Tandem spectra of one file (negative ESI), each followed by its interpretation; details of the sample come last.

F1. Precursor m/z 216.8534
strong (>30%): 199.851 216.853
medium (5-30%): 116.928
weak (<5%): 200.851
Likely inorganic or metal-containing ion. Estimated probability 0.80. RT = 4.8 min Energy setting: 30.

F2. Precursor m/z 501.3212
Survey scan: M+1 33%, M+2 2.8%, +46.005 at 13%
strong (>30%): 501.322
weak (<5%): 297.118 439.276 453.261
Composition C30H45O6-; not identified further. A better scan would help confirm this. RT = 4.8 min Energy setting: 30.

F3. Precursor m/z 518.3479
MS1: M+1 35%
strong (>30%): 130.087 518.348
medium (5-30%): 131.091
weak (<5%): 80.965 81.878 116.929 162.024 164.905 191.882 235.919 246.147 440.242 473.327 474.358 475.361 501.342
C30H48NO6-; most likely C30H49NO6 as [M-H]-. No structure assigned. Likely class: Steroids and steroid derivatives. Estimated probability 0.82. RT = 4.8 min Energy setting: 30.
Assigned peaks: 130.087 C6H12NO2- | 518.348 C30H48NO6- precursor

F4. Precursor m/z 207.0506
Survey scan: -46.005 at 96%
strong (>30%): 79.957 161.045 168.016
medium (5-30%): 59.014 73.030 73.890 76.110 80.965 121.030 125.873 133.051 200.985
Composition C7H11O7-; not identified further. RT = 4.7 min Energy setting: 30.

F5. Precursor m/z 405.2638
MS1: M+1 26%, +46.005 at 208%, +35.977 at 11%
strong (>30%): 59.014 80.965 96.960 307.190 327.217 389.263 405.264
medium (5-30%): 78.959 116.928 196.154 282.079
Tentative composition C24H37O5-. A better scan would help confirm this. Much of the strong signal is not assigned to this ion. RT = 4.8 min Energy setting: 30.

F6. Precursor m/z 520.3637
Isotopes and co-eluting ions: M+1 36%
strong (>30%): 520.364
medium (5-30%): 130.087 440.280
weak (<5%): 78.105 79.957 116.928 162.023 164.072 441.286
C30H50NO6-; most likely C30H51NO6 as [M-H]-. No structure assigned. A better scan would help confirm this. Estimated probability 0.91. RT = 4.7 min Energy setting: 30.
Assigned peaks: 130.087 C6H12NO2- | 164.072 C9H10NO2- | 440.280 C27H38NO4- | 520.364 C30H50NO6- precursor
Possible structures for C30H51NO6 [M-H]- (probability): Leucocholic acid, CC(C)CC(NC(=O)CCC(C)C1CCC2C3C(O)CC4CC(O)CCC4(C)C3CC(O)C12C)C(=O)O (0.16) | CC(C)CC(NC(=O)CCC(C)C1CCC2C3C(O)C(O)C4CC(O)CCC4(C)C3CCC12C)C(=O)O (in silico) (0.04) | CC(CCC(=O)NCCCCCC(=O)O)C1CCC2C3C(O)CC4CC(O)CCC4(C)C3CC(O)C12C (0.03) | Ile-CA, CCC(C)C(NC(=O)CCC(C)C1CCC2C3C(O)CC4CC(O)CCC4(C)C3CC(O)C12C)C(=O)O (0.03) | something else (0.74)

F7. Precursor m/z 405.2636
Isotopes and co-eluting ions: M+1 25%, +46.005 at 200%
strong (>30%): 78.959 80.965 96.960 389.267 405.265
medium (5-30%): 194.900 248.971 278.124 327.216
Tentative composition C24H37O5-. Much of the strong signal is not assigned to this ion. RT = 4.8 min Energy setting: 30.

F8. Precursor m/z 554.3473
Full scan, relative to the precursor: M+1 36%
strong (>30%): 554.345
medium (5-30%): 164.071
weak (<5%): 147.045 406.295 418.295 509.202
Likely Phe-CA, CC(CCC(=O)NC(Cc1ccccc1)C(=O)O)C1CCC2C3C(O)CC4CC(O)CCC4(C)C3CC(O)C12C or a close isomer (C33H49NO6, [M-H]-). Likely class: Steroids and steroid derivatives. Estimated probability 0.87. RT = 4.8 min Energy setting: 30.
Assigned peaks: 147.045 C9H7O2- | 164.071 C9H10NO2- | 406.295 C24H40NO4- | 418.295 C25H40NO4- | 554.345 C33H48NO6- precursor
Possible structures for C33H49NO6 [M-H]- (probability): Phe-CA, CC(CCC(=O)NC(Cc1ccccc1)C(=O)O)C1CCC2C3C(O)CC4CC(O)CCC4(C)C3CC(O)C12C (0.14) | something else (0.86)

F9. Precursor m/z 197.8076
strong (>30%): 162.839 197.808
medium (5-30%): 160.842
Likely inorganic or metal-containing ion. Estimated probability 0.65. RT = 4.7 min Energy setting: 30.

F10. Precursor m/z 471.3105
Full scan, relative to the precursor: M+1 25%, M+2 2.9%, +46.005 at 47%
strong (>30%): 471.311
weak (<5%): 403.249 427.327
Tentative composition C29H43O5-. A better scan would help confirm this. RT = 4.7 min Energy setting: 30.

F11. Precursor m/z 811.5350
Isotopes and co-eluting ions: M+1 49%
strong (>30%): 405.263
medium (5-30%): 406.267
Tentative composition C48H75O10-. Likely class: Steroids and steroid derivatives. Estimated probability 0.89. RT = 4.8 min Energy setting: 30.
Assigned peaks: 405.263 C24H37O5-

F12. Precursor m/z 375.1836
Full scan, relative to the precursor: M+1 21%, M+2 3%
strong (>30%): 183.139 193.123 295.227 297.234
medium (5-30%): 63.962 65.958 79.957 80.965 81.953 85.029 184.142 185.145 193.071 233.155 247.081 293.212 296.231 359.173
Mass differences fit SO3 to 295.227. By mass alone: 85.029 C4H5O2-. Tentative formulas, best first: C18H31O6S-, score 0.20. RT = 4.8 min Energy setting: 30.

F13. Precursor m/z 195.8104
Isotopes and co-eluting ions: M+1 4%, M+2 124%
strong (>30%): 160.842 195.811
Likely inorganic or metal-containing ion. A better scan would help confirm this. Estimated probability 0.78. RT = 4.8 min Energy setting: 30.

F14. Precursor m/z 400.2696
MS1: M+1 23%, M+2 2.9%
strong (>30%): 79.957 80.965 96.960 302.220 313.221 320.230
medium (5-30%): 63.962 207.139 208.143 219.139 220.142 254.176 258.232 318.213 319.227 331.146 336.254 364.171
Mass differences fit CH2O2 + H2O to 336.254. RT = 4.8 min Energy setting: 30.

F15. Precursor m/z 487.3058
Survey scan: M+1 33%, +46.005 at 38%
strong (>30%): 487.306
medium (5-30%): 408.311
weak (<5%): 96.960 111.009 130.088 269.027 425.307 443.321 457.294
Composition C29H43O6-; not identified further. A better scan would help confirm this. RT = 4.8 min Energy setting: 30.

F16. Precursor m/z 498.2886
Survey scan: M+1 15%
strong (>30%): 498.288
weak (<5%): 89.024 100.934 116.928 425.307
Tentative composition C26H44NO6S-. RT = 4.8 min Energy setting: 30.

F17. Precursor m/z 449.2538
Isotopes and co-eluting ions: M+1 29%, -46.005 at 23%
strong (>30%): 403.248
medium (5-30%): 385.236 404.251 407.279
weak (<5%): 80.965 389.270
Composition C25H37O7-; not identified further. Likely class: Steroids and steroid derivatives. A better scan would help confirm this. Estimated probability 0.96. RT = 4.8 min Energy setting: 30.
Assigned peaks: 403.248 C24H35O5-

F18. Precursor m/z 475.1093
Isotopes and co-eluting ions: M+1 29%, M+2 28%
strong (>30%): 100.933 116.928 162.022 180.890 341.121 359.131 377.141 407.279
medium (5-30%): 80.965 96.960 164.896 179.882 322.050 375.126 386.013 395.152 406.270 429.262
Mass differences fit SO3 to 395.152. RT = 4.7 min Energy setting: 30.

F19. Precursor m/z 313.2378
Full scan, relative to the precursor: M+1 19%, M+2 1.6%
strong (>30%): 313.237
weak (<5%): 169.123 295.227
Tentatively the lipid FA 18:1;O2 (C18H34O4, [M-H]-). A better scan would help confirm this. Estimated probability 0.62. RT = 4.8 min Energy setting: 30.
Assigned peaks: 169.123 C10H17O2- | 295.227 C18H31O3- | 313.237 C18H33O4- precursor

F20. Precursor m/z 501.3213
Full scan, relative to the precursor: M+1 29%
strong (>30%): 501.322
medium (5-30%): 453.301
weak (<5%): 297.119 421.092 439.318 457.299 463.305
Composition C30H45O6-; not identified further. RT = 4.8 min Energy setting: 30.

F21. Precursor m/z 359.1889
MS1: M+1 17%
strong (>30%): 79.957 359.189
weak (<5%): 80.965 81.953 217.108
Tentative composition C18H31O5S-. Estimated probability 0.54. RT = 4.7 min Energy setting: 30.
Assigned peaks: 217.108 C10H17O5- | 359.189 C18H31O5S- precursor
Possible structures for C18H32O5S [M-H]- (probability): 12-sulfooctadeca-9,12-dienoic acid, CCCCCC=C(CC=CCCCCCCCC(=O)O)S(=O)(=O)O (0.41) | something else (0.59)

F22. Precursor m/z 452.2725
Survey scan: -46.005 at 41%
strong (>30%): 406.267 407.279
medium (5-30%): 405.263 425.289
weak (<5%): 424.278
Composition C25H39O7-; not identified further. The selected precursor is its M+1 isotope peak. RT = 4.8 min Energy setting: 30.

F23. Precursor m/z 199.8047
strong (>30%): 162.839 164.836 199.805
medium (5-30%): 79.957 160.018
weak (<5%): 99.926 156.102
Likely inorganic or metal-containing ion. Estimated probability 0.80. RT = 4.8 min Energy setting: 30.

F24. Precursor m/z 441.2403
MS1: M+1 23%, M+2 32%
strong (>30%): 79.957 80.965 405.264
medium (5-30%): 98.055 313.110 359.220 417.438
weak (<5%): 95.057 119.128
C24H38ClO5-; most likely C24H38O5 as [M+Cl]-. No structure assigned. Likely class: Steroids and steroid derivatives. A better scan would help confirm this. Estimated probability 0.77. RT = 4.8 min Energy setting: 30.
Assigned peaks: 405.264 C24H37O5-
Possible structures for C24H38O5 [M+Cl]- (probability): 3-Dehydrocholic acid, CC(CCC(=O)O)C1CCC2C3C(O)CC4CC(=O)CCC4(C)C3CC(O)C12C (0.30) | something else (0.70)

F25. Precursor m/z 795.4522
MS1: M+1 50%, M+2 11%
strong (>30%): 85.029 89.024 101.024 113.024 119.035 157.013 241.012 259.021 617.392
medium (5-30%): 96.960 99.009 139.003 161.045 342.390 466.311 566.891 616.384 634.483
C42H67O14-; most likely C42H68O14 as [M-H]-. No structure assigned. RT = 4.8 min Energy setting: 30.

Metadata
Organism or sample type: Mus musculus
Acquired on: Thermo Orbitrap Exploris 120
Study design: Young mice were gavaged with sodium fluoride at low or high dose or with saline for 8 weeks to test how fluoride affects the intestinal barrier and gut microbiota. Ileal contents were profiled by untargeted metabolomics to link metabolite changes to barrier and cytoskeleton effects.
Sample metadata: material: ileal contents; dose: 24 mg/kg; time: 8 weeks; strain: C57BL/6J; extract: 80% methanol-water; treatment: sodium fluoride (gavage)
Project: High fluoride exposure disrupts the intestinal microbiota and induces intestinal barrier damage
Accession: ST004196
